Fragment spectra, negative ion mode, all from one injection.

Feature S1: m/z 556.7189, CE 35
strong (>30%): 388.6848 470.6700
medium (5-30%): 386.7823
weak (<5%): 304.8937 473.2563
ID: Reads as inorganic or metal-containing ion. Confidence 0.80. Observed at 654 s.

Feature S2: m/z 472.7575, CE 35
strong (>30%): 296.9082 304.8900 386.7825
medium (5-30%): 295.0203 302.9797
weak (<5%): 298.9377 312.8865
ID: Reads as inorganic or metal-containing ion. Confidence 0.65. Observed at 656 s.

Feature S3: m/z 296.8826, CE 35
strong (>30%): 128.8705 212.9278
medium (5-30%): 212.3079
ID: Reads as inorganic or metal-containing ion. A better scan would help confirm this. Confidence 0.78. Observed at 637 s.

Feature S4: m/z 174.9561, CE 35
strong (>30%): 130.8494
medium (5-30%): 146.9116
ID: Reads as inorganic or metal-containing ion. A better scan would help confirm this. Confidence 0.78. Observed at 623 s.

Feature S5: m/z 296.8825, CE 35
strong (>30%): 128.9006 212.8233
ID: Reads as inorganic or metal-containing ion. A better scan would help confirm this. Confidence 0.78. Observed at 641 s.

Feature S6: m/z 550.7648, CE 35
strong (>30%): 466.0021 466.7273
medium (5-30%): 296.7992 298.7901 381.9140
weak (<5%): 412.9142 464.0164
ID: Reads as inorganic or metal-containing ion. Confidence 0.65. Observed at 653 s.

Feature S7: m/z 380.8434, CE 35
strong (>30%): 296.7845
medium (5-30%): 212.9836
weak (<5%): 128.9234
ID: Reads as inorganic or metal-containing ion. Confidence 0.65. Observed at 634 s.

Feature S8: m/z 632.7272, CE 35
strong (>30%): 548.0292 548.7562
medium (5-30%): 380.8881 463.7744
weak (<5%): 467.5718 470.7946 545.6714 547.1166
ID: Reads as inorganic or metal-containing ion. Confidence 0.65. Observed at 667 s.

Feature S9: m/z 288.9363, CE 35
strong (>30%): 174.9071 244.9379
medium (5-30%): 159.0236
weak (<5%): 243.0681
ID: Reads as inorganic or metal-containing ion. Confidence 0.65. Observed at 630 s.

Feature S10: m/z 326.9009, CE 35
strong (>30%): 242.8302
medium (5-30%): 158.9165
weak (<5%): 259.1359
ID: Reads as inorganic or metal-containing ion. Confidence 0.65. Observed at 635 s.

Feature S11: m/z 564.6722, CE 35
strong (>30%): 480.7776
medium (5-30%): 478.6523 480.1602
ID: Reads as inorganic or metal-containing ion. Confidence 0.65. Observed at 659 s.

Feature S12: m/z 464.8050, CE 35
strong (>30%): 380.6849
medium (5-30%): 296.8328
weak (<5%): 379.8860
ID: Reads as inorganic or metal-containing ion. Confidence 0.65. Observed at 667 s.

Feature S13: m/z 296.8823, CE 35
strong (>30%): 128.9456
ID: Reads as inorganic or metal-containing ion. A better scan would help confirm this. Confidence 0.78. Observed at 634 s.

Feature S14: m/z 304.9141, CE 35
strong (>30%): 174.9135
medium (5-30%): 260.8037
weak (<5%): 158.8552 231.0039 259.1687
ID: Reads as inorganic or metal-containing ion. Confidence 0.65. Observed at 632 s.

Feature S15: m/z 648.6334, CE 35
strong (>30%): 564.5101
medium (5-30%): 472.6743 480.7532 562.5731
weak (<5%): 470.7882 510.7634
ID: Reads as inorganic or metal-containing ion. Confidence 0.65. Observed at 659 s.

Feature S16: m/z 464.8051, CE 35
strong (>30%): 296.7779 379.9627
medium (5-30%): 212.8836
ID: Reads as inorganic or metal-containing ion. Confidence 0.65. Observed at 643 s.

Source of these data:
Listed for the study as a whole: Petroselinum crispum, blank sample
MS platform: LTQ-FT (Thermo Fisher Scientific)
This injection: organism: Petroselinum crispum; cultivar: Paramount; treatment: greenhouse grown, 34S labeled; tissue: shoot
Title: LC-MS analysis of parsley
Accession: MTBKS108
